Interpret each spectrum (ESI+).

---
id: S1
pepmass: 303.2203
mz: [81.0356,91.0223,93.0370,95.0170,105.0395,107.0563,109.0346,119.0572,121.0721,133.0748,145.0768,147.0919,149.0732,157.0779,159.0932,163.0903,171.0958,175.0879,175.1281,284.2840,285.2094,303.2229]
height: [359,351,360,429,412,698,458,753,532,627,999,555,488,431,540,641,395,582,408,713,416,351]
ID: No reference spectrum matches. Formula: undetermined. Precursor loses H2O to 285.2094. It comes off at 4.7 min.

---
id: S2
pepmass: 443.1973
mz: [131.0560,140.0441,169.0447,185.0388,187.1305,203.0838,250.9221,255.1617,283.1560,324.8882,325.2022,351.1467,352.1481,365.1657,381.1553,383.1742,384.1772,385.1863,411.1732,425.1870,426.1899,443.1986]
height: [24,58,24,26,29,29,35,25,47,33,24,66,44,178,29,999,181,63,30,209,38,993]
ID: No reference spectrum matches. Formula: undetermined. Precursor loses H2O to 425.1870, C2H4O2 to 383.1742. It comes off at 4.1 min.

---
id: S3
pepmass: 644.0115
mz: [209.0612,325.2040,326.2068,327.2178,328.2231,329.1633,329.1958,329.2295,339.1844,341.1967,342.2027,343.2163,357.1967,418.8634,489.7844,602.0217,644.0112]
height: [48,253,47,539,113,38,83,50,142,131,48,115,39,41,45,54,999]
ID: Reads as inorganic or metal-containing ion. A better scan would help confirm this. It comes off at 0.0 min.

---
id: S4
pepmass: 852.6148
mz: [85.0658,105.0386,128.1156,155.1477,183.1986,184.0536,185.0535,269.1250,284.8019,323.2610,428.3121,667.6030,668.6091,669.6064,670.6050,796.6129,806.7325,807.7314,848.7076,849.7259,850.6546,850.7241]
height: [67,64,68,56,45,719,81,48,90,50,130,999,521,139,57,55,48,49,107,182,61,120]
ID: Ion formula probably C48H87NO9P+. It comes off at 8.9 min.
Peaks: 668.6091 C41H83NO3P+ loss of C7H4O6 | 667.6030 C45H79O3+ loss of C3H8NO6P | 428.3121 C20H47NO6P+ | 85.0658 C5H9O+

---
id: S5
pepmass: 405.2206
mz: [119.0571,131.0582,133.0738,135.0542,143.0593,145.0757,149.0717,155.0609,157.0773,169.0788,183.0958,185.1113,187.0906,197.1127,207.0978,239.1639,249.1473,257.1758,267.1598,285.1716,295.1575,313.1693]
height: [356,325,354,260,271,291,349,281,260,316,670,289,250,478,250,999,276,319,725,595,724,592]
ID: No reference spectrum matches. Formula: undetermined. Small ions: 155.0609 C10H7N2+, 145.0757 C9H9N2+. It comes off at 5.2 min.

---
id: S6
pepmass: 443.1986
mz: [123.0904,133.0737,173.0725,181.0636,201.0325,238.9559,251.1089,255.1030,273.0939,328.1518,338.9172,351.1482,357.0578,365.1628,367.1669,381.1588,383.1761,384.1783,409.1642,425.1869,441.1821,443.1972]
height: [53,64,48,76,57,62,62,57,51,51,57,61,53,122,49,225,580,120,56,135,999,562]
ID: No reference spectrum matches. Formula: undetermined. Precursor loses H2O to 425.1869, C2H4O2 to 383.1761. It comes off at 4.5 min.

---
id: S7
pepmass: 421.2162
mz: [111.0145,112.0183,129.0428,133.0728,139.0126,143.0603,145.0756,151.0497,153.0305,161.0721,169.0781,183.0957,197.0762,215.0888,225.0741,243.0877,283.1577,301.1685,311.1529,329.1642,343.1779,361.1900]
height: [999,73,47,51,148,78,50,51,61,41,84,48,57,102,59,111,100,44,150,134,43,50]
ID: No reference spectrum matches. Formula: undetermined. Small ions: 145.0756 C9H9N2+, 143.0603 C9H7N2+. It comes off at 4.3 min.

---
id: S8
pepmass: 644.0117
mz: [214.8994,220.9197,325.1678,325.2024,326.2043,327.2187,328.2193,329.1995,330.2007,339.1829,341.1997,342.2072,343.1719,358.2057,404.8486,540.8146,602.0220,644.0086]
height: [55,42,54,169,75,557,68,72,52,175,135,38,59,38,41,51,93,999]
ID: Reads as inorganic or metal-containing ion. A better scan would help confirm this. It comes off at 0.1 min.

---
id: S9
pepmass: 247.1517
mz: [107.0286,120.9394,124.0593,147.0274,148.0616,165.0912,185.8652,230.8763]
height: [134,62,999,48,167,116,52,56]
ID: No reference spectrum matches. Formula: undetermined. It comes off at 9.0 min.

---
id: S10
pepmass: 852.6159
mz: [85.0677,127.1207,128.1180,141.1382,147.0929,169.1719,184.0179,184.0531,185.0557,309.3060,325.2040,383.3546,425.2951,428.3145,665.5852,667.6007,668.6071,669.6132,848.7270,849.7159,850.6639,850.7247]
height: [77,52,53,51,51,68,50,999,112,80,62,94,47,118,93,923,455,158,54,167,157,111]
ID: Ion formula probably C48H87NO9P+. It comes off at 8.3 min.
Peaks: 667.6007 C45H79O3+ loss of C3H8NO6P

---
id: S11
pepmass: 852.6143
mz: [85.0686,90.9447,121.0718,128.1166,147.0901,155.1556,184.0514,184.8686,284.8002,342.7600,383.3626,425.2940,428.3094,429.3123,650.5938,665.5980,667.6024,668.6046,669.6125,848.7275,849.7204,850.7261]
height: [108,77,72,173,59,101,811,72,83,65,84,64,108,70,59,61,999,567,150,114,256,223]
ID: Likely the lipid PS O-42:5 (C48H86NO9P, [M+H]+). A better scan would help confirm this. It comes off at 9.4 min.
Peaks: 667.6024 C45H79O3+ loss of C3H8NO6P | 665.5980 C42H82O3P+ loss of C6H5NO6 | 429.3123 C24H46O4P+

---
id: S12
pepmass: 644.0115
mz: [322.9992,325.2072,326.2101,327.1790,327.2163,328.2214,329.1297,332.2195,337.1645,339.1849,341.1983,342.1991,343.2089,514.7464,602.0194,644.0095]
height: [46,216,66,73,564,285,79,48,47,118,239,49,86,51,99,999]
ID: Reads as inorganic or metal-containing ion. A better scan would help confirm this. It comes off at 0.1 min.

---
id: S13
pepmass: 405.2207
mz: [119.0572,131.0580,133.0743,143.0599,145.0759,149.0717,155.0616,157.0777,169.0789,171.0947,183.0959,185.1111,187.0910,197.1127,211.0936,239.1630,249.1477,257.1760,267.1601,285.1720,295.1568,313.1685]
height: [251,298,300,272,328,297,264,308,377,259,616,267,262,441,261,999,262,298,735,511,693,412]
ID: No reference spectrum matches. Formula: undetermined. Small ions: 145.0759 C9H9N2+, 143.0599 C9H7N2+. It comes off at 5.2 min.

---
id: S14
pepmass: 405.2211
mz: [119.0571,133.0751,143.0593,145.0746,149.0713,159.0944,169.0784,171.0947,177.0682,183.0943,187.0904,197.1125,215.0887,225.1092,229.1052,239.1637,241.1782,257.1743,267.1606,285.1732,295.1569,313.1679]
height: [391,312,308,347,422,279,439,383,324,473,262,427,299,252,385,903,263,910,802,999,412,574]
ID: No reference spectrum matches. Formula: undetermined. It comes off at 5.1 min.

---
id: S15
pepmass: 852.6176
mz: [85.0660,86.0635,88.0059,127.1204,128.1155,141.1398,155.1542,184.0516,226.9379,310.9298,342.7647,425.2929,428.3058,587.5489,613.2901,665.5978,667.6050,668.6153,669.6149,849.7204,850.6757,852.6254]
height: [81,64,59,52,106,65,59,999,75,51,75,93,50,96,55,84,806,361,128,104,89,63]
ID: Ion formula probably C48H87NO9P+. It comes off at 7.9 min.
Peaks: 667.6050 C45H79O3+ loss of C3H8NO6P | 665.5978 C42H82O3P+ loss of C6H5NO6

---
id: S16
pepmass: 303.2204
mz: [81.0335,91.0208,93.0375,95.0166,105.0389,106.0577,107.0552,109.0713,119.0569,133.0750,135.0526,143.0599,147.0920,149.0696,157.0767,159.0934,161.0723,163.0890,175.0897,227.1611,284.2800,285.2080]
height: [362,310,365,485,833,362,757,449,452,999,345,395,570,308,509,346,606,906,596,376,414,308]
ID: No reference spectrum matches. Formula: undetermined. Small ions: 81.0335 C5H5O+. It comes off at 4.6 min.

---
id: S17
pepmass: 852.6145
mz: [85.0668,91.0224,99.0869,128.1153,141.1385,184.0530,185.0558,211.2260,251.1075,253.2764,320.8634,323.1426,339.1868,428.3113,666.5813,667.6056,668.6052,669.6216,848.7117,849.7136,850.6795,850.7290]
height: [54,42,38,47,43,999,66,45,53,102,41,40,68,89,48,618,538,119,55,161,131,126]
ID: Ion formula probably C48H87NO9P+. It comes off at 8.2 min.

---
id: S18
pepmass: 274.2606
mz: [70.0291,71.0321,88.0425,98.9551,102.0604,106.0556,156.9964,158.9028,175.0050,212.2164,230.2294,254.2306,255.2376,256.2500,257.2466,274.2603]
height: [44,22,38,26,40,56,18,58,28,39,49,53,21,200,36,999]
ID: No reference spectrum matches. Formula: undetermined. Precursor loses H2O to 256.2500. Small ions: 70.0291 C3H4NO+. It comes off at 3.9 min.

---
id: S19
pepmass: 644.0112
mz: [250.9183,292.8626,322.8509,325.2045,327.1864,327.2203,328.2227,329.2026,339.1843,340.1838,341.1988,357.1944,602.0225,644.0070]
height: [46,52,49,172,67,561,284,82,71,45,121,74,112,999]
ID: Reads as inorganic or metal-containing ion. A better scan would help confirm this. It comes off at 0.0 min.

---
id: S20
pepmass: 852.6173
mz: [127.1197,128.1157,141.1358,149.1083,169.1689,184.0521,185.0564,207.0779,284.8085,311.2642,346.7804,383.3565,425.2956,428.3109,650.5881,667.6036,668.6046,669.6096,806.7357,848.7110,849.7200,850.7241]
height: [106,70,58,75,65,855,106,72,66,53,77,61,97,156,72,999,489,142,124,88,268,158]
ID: Ion formula probably C48H87NO9P+. It comes off at 8.9 min.
Peaks: 667.6036 C45H79O3+ loss of C3H8NO6P | 650.5881 C44H76NO2+ | 207.0779 C8H16O4P+

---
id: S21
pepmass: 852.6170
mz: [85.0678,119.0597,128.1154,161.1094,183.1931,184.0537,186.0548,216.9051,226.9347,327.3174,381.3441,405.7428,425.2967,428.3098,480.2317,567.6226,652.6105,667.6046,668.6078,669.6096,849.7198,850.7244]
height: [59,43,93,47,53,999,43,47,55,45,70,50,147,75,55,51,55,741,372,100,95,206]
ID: Ion formula probably C48H87NO9P+. It comes off at 8.2 min.

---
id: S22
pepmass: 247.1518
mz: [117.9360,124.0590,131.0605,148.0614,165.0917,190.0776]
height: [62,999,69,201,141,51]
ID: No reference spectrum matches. Formula: undetermined. It comes off at 8.9 min.

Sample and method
MS platform: maXis
Method: C18 reverse phase, ESI positive, maXis
Extract: dichloromethane-methanol (1:1)
Run type: standard
Study: Sarcophyton coral samples from Palau
